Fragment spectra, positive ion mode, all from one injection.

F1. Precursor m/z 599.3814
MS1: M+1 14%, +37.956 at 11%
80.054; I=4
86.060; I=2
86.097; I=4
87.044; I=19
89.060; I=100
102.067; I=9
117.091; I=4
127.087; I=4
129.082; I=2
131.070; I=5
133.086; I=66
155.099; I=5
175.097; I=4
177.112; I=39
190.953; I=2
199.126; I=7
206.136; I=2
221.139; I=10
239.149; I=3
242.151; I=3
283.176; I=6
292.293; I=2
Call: Likely multiply charged ion. Another ion of the same compound would help confirm this. Estimated probability 0.90. Retention time: 1.6 min. Energy setting: 35.

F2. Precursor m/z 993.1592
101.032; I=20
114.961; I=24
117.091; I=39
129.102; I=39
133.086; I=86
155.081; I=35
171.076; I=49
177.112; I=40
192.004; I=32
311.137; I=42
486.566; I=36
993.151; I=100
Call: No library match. No formula scored well. By mass alone: 171.076 C7H11N2O3+, 129.102 C6H13N2O+, 117.091 C6H13O2+. Retention time: 1.5 min. Energy setting: 35.

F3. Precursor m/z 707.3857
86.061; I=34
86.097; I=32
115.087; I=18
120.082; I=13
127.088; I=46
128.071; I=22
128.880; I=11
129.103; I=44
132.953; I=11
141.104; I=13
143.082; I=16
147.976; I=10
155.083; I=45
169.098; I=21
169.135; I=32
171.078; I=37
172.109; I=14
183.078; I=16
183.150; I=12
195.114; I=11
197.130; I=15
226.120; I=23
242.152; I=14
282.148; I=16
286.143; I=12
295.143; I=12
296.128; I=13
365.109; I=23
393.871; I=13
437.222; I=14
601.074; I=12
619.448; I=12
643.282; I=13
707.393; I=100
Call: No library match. No formula scored well. By mass alone: 128.071 C6H10NO2+, 115.087 C5H11N2O+, 86.097 C5H12N+, 86.061 C4H8NO+. Retention time: 1.6 min. Energy setting: 35.

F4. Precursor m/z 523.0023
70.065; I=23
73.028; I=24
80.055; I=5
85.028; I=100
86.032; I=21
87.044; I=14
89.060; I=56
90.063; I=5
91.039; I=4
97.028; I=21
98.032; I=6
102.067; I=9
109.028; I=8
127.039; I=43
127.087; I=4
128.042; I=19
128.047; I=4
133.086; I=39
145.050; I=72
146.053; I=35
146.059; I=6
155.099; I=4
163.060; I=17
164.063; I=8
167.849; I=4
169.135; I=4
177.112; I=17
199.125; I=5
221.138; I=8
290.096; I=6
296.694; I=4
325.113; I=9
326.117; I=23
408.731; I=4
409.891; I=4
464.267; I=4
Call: Likely multiply charged ion. Another ion of the same compound would help confirm this. Estimated probability 0.90. The spectrum may be mixed. Retention time: 1.6 min. Energy setting: 35.

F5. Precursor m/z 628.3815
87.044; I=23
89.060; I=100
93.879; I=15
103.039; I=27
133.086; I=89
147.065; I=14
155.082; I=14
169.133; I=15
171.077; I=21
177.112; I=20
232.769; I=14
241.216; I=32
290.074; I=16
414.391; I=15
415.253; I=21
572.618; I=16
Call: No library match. Tentative formulas, best first: C31H54N3O10+ (score 0.37, explains 81%). By mass alone: 171.077 C7H11N2O3+, 155.082 C7H11N2O2+, 147.065 C6H11O4+, 103.039 C4H7O3+, 89.060 C4H9O2+, 87.044 C4H7O2+. Retention time: 1.6 min. Energy setting: 35.

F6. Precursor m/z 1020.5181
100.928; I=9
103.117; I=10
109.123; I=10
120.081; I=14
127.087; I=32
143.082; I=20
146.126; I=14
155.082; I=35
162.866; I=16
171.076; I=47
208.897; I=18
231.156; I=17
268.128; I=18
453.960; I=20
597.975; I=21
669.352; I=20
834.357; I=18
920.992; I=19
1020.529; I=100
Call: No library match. No formula scored well. By mass alone: 171.076 C7H11N2O3+, 155.082 C7H11N2O2+, 143.082 C6H11N2O2+, 127.087 C6H11N2O+, 120.081 C8H10N+. Retention time: 1.5 min. Energy setting: 35.

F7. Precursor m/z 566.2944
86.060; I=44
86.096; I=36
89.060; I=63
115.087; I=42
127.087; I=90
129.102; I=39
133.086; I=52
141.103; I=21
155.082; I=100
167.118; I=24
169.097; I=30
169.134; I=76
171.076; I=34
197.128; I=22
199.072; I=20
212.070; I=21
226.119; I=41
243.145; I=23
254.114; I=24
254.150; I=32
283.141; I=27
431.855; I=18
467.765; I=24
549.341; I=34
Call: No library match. No formula scored well. By mass alone: 169.134 C9H17N2O+, 155.082 C7H11N2O2+, 129.102 C6H13N2O+, 127.087 C6H11N2O+, 115.087 C5H11N2O+, 89.060 C4H9O2+, 86.096 C5H12N+, 86.060 C4H8NO+. Retention time: 1.6 min. Energy setting: 35.

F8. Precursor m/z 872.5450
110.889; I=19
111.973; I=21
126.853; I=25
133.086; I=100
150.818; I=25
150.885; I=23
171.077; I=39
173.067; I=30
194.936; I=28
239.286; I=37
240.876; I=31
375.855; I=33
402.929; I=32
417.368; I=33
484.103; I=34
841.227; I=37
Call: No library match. No formula scored well. By mass alone: 171.077 C7H11N2O3+. Retention time: 1.6 min. Energy setting: 35.

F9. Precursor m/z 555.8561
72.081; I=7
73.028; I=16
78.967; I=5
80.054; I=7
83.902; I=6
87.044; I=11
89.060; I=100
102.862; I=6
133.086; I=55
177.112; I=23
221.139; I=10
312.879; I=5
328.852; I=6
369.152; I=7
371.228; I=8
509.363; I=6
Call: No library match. No formula scored well. By mass alone: 89.060 C4H9O2+, 87.044 C4H7O2+, 73.028 C3H5O2+, 72.081 C4H10N+. The spectrum may be mixed. Retention time: 1.6 min. Energy setting: 35.

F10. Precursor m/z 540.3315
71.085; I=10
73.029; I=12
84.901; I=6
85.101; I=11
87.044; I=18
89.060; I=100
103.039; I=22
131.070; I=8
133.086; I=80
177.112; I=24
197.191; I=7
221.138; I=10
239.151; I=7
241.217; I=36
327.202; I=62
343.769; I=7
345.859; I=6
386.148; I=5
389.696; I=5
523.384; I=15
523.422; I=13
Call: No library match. Tentative formulas, best first: C25H51NO9P+ (score 0.26, explains 73%). By mass alone: 131.070 C6H11O3+, 103.039 C4H7O3+, 89.060 C4H9O2+, 87.044 C4H7O2+, 85.101 C6H13+, 73.029 C3H5O2+, 71.085 C5H11+. Retention time: 1.6 min. Energy setting: 35.

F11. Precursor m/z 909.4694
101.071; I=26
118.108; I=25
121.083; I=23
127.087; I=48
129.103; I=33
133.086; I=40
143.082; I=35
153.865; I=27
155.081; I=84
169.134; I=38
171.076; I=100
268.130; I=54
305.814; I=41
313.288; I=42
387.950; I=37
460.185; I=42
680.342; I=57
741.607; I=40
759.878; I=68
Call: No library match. No formula scored well. By mass alone: 171.076 C7H11N2O3+, 169.134 C9H17N2O+, 155.081 C7H11N2O2+, 143.082 C6H11N2O2+, 129.103 C6H13N2O+, 127.087 C6H11N2O+, 101.071 C4H9N2O+. Retention time: 1.5 min. Energy setting: 35.

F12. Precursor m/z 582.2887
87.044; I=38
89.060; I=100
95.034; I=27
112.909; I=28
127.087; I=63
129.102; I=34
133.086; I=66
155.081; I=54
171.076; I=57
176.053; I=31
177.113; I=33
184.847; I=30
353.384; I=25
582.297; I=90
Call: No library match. No formula scored well. By mass alone: 171.076 C7H11N2O3+, 155.081 C7H11N2O2+, 129.102 C6H13N2O+, 127.087 C6H11N2O+, 89.060 C4H9O2+, 87.044 C4H7O2+. Retention time: 1.6 min. Energy setting: 35.

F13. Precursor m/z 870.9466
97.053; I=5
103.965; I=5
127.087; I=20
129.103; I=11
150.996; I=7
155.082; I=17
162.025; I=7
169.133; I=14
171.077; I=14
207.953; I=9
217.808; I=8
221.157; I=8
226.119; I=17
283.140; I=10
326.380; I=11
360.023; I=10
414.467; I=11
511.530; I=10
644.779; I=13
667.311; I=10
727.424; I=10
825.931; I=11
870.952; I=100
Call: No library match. No formula scored well. By mass alone: 171.077 C7H11N2O3+, 169.133 C9H17N2O+, 155.082 C7H11N2O2+, 129.103 C6H13N2O+, 127.087 C6H11N2O+. Retention time: 1.5 min. Energy setting: 35.

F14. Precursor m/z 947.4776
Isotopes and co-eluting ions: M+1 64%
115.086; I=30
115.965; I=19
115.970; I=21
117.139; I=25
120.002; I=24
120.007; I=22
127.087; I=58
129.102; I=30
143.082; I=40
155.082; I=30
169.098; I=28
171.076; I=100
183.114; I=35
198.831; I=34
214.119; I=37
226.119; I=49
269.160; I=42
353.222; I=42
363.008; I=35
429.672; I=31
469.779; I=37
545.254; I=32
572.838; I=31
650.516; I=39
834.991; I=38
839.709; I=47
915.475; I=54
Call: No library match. No formula scored well. By mass alone: 171.076 C7H11N2O3+, 169.098 C8H13N2O2+, 155.082 C7H11N2O2+, 143.082 C6H11N2O2+, 129.102 C6H13N2O+, 127.087 C6H11N2O+, 117.139 C6H17N2+, 115.086 C5H11N2O+. Retention time: 1.6 min. Energy setting: 35.

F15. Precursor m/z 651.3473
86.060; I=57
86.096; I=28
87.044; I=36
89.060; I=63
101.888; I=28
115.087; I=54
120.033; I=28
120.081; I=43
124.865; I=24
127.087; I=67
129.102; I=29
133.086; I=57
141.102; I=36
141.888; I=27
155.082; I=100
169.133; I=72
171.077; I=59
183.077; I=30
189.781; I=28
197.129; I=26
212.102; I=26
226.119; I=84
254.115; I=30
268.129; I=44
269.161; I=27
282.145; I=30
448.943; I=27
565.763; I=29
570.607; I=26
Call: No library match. No formula scored well. By mass alone: 171.077 C7H11N2O3+, 155.082 C7H11N2O2+, 141.102 C7H13N2O+, 127.087 C6H11N2O+, 120.081 C8H10N+, 115.087 C5H11N2O+, 89.060 C4H9O2+, 86.060 C4H8NO+. Retention time: 1.6 min. Energy setting: 35.

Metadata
Sample origin: Homo sapiens
Instrument: Obitrap ID-X Tribrid
Time: 2-10 days (fresh, pre-placement)
Method: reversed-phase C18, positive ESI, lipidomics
Decomposition stage: Fresh
Material: tibial bone
Clinical group: deceased body donor
Data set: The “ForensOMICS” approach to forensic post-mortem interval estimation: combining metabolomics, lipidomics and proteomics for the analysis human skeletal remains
